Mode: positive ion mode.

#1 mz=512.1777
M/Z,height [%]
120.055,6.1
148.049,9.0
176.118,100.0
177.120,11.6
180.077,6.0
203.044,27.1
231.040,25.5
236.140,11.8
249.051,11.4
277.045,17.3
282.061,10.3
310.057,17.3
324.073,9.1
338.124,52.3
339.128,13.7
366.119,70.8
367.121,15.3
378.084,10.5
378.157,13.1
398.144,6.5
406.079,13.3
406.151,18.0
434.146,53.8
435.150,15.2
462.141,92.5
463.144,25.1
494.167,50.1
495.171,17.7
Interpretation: Precursor loses H2O to 494.167, C6H10O4 to 366.119. Fragments with one fitting formula: 120.055 C6H6N3+. Candidate ion formulas, none certain: C24H26N5O8+ 0.35. Elutes at 208 s.

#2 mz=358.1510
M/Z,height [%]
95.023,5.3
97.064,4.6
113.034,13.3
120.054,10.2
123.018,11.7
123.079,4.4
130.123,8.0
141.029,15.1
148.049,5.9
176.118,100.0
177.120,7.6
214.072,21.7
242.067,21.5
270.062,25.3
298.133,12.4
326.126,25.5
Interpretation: Fragments with one fitting formula: 141.029 C5H5N2O3+, 130.123 C7H16NO+, 123.018 C5H3N2O2+, 113.034 C4H5N2O2+, 95.023 C4H3N2O+. Candidate ion formulas, none certain: C17H20N5O4+ 0.24. Elutes at 187 s.

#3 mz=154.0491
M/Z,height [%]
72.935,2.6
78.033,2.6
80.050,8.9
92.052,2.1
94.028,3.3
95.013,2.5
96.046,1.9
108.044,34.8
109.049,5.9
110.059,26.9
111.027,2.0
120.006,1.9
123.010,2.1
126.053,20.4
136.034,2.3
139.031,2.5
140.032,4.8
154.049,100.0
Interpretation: Ion C7H8NO3+, likely [M+H]+ of C7H7NO3; structure open. A better scan would help confirm this. Elutes at 37 s.
Annotated peaks: 154.049 C7H8NO3+ (precursor) | 110.059 C6H8NO+ (CO2 lost) | 108.044 C6H6NO+ (CH2O2 lost) | 95.013 C5H3O2+ (C2H5NO lost) | 94.028 C5H4NO+ (C2H4O2 lost) | 80.050 C5H6N+ (C2H2O3 lost) | 78.033 C5H4N+ (C2H4O3 lost)
Possible structures for C7H7NO3 [M+H]+ (probability): 5-Aminosalicylic acid, Nc1ccc(O)c(C(=O)O)c1 23% | other 77%

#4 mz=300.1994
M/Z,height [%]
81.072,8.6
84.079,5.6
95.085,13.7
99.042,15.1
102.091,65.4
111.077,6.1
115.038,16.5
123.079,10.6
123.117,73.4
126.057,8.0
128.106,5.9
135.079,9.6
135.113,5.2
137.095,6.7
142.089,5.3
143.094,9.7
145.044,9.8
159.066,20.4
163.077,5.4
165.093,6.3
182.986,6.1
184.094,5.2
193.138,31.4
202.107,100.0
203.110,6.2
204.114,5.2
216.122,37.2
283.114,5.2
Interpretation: Probably not a sample metabolite as such: magnesium adduct ion, MgC12H31NO4Na+. Elutes at 159 s.

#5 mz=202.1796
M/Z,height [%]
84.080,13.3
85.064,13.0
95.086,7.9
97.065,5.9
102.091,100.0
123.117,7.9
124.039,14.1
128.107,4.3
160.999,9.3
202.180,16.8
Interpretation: [M+H]+ of C11H23NO2, probably 4-Hydroxy-1-(2-hydroxyethyl)-2,2,6,6-tetramethylpiperidine, CC1(C)CC(O)CC(C)(C)N1CCO. Elutes at 20 s.
Annotated peaks: 202.180 C11H24NO2+ (precursor) | 128.107 C7H14NO+ (C4H10O lost) | 123.117 C9H15+ (C2H9NO2 lost) | 102.091 C5H12NO+ (C6H12O lost) | 97.065 C6H9O+ (C5H15NO lost) | 95.086 C7H11+ (C4H13NO2 lost) | 85.064 C5H9O+ (C6H15NO lost) | 84.080 C5H10N+ tetrahydropyridinium (piperidine type)
Possible structures for C11H23NO2 [M+H]+ (probability): 4-Hydroxy-1-(2-hydroxyethyl)-2,2,6,6-tetramethylpiperidine, CC1(C)CC(O)CC(C)(C)N1CCO 75% | 1-hydroxy-2,2,6-trimethyl-6-propylpiperidin-4-ol, CCCC1(C)CC(O)CC(C)(C)N1O 3% | other 22%

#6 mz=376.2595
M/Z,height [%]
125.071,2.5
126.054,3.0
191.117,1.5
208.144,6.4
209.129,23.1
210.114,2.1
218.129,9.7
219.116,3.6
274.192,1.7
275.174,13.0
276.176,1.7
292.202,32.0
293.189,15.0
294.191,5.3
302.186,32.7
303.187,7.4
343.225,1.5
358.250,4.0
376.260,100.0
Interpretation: [M+H]+ of C21H33N3O3, probably CC(C)(C)C(=O)Nc1cc(NC(=O)C(C)(C)C)cc(NC(=O)C(C)(C)C)c1. Elutes at 267 s.
Annotated peaks: 376.260 C21H34N3O3+ (precursor) | 302.186 C17H24N3O2+ (C4H10O lost) | 292.202 C18H28O3+• | 275.174 C16H23N2O2+ (*c1cc(NC(=O)C(C)(C)C)cc(NC(=O)C(C)(C)C)c1) | 218.129 C12H16N3O+ (C9H18O2 lost) | 208.144 C11H18N3O+ (C10H16O2 lost) | 191.117 C11H15N2O+ (C10H19NO2 lost) | 126.054 C6H8NO2+ | 125.071 C6H9N2O+
Possible structures for C21H33N3O3 [M+H]+ (probability): CC(C)(C)C(=O)Nc1cc(NC(=O)C(C)(C)C)cc(NC(=O)C(C)(C)C)c1 70% | other 30%

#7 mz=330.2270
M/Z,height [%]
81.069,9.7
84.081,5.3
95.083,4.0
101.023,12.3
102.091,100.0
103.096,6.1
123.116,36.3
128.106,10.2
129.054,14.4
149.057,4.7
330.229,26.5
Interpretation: Ion C17H32NO5+, likely [M+H]+ of C17H31NO5; structure open. Class: Fatty Acyls. Elutes at 160 s.
Annotated peaks: 330.229 C17H32NO5+ (precursor) | 129.054 C6H9O3+ | 128.106 C7H14NO+ | 123.116 C9H15+ | 102.091 C5H12NO+ | 101.023 C4H5O3+ | 84.081 C5H10N+ | 81.069 C6H9+
Possible structures for C17H31NO5 [M+H]+ (probability): CCOC(=O)CCC(=O)OC1CC(C)(C)N(CCO)C(C)(C)C1 (in silico) 20% | CCOC(=O)CCC(=O)OC(C)N1C(C)(C)CC(O)CC1(C)C 3% | other 77%

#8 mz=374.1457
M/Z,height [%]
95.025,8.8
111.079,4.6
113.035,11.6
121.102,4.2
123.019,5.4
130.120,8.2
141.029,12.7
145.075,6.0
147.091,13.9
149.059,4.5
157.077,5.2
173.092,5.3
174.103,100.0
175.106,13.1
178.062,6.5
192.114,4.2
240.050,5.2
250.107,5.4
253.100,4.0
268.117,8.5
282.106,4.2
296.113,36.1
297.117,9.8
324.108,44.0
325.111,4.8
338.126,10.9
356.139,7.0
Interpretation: Best ion formula, uncertain: C17H20N5O5+. Elutes at 157 s.
Annotated peaks: 324.108 C16H14N5O3+ (CH6O2 lost) | 296.113 C15H14N5O2+ (C2H6O3 lost) | 268.117 C13H18NO5+ (C4H2N4 lost) | 240.050 C11H6N5O2+ (C6H14O3 lost) | 174.103 C10H12N3+ | 173.092 C7H13N2O3+ | 149.059 C9H9O2+ | 147.091 C9H11N2+ | 145.075 C9H9N2+ | 141.029 C5H5N2O3+ | 123.019 C5H3N2O2+ | 113.035 C4H5N2O2+ | 111.079 C7H11O+

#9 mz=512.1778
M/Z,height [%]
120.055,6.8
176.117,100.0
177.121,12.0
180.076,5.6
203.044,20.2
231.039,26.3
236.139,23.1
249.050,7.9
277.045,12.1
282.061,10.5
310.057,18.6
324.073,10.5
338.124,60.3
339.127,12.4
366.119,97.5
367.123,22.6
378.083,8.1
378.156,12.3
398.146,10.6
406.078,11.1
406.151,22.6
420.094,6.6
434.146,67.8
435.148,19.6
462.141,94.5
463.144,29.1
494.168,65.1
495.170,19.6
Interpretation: Precursor loses C6H10O4 to 366.119. Fragments with one fitting formula: 120.055 C6H6N3+. Elutes at 206 s.

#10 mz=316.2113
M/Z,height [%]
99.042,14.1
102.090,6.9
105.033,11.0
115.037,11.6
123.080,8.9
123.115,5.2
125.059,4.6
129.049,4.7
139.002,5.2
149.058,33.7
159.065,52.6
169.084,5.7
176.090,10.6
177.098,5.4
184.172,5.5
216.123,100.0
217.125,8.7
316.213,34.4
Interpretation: Ion formula C16H30NO5+; adduct and structure open. A better scan would help confirm this. Elutes at 92 s.

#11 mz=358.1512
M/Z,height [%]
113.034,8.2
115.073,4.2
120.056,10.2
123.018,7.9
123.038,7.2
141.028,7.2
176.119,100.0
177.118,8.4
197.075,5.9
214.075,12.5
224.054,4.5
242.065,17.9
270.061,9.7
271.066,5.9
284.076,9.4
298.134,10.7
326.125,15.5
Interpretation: Precursor loses CH4O to 326.125. Fragments with one fitting formula: 123.018 C5H3N2O2+, 113.034 C4H5N2O2+. Candidate ion formulas, none certain: C17H20N5O4+ 0.10. Elutes at 184 s.

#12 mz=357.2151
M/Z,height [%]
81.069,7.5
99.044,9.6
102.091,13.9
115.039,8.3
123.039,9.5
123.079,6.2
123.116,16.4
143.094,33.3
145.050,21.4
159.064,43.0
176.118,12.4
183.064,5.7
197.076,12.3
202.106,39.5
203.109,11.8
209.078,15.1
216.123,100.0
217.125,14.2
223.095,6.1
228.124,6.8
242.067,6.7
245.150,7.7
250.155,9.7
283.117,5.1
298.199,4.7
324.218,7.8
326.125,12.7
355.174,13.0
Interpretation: Probably not a sample metabolite as such: magnesium adduct ion, MgC17H34N2O2Cl+. Elutes at 178 s.

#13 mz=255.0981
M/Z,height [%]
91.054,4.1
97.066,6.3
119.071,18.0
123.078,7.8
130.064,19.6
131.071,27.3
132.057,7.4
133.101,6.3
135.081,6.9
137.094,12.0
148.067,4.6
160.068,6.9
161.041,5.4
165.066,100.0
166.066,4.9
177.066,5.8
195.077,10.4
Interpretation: Precursor loses C2H4O2 to 195.077. Fragments with one fitting formula: 130.064 C9H8N+. Commonly read as 130.064 (indole methylene), though other structures fit. Candidate ion formulas, none certain: C11H15N2O5+ 0.14. Elutes at 91 s.

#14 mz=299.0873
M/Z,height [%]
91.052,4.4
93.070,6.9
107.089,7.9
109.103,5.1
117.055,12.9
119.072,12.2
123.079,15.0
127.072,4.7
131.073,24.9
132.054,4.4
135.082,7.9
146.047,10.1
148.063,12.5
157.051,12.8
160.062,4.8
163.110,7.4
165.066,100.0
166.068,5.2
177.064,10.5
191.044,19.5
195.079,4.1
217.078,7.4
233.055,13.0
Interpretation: Ion C12H15N2O7+, likely [M+H]+ of C12H14N2O7; structure open. Elutes at 77 s.
Annotated peaks: 233.055 C11H9N2O4+ (CH6O3 lost) | 191.044 C9H7N2O3+ (C3H8O4 lost) | 165.066 C8H9N2O2+ (C4H6O5 lost) | 163.110 C11H15O+ (CN2O6 lost) | 157.051 C10H7NO+• | 148.063 C8H8N2O+• | 146.047 C8H6N2O+• | 131.073 C9H9N+• | 119.072 C8H9N+• | 117.055 C5H9O3+ (C7H6N2O4 lost) | 93.070 C7H9+
Possible structures for C12H14N2O7 [M+H]+ (probability): COC(=O)C(=O)NC(CO)C(O)c1ccc([N+](=O)[O-])cc1 9% | O=C(O)CC(=O)NC(CO)C(O)c1ccc([N+](=O)[O-])cc1 (in silico) 7% | other 84%

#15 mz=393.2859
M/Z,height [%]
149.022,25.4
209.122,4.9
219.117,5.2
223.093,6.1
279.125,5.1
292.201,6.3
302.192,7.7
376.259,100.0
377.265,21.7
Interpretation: Tentatively CC(C)(C)C(=O)Nc1cc(NC(=O)C(C)(C)C)cc(NC(=O)C(C)(C)C)c1 (C21H33N3O3, [M+NH4]+). Class: Benzene and substituted derivatives. A better scan would help confirm this. Elutes at 267 s.
Annotated peaks: 376.259 C21H34N3O3+ (NH3 lost) | 292.201 C16H26N3O2+ (C5H11NO lost)
Possible structures for C21H33N3O3 [M+NH4]+ (probability): CC(C)(C)C(=O)Nc1cc(NC(=O)C(C)(C)C)cc(NC(=O)C(C)(C)C)c1 61% | N-[3,5-bis(2-methylbutanoylamino)phenyl]-2-methylbutanamide, CCC(C)C(=O)Nc1cc(NC(=O)C(C)CC)cc(NC(=O)C(C)CC)c1 4% | other 35%

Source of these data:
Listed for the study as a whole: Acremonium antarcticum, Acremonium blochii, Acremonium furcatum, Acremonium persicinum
Acquired on: impact HD
Preparation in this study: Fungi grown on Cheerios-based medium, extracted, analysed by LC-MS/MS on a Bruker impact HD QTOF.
Method: LC-MS/MS, Bruker impact HD
Medium: Cheerios-based medium
Data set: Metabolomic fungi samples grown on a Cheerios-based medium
Tags: Metabolomic, fungi, Microbes, Cheerios
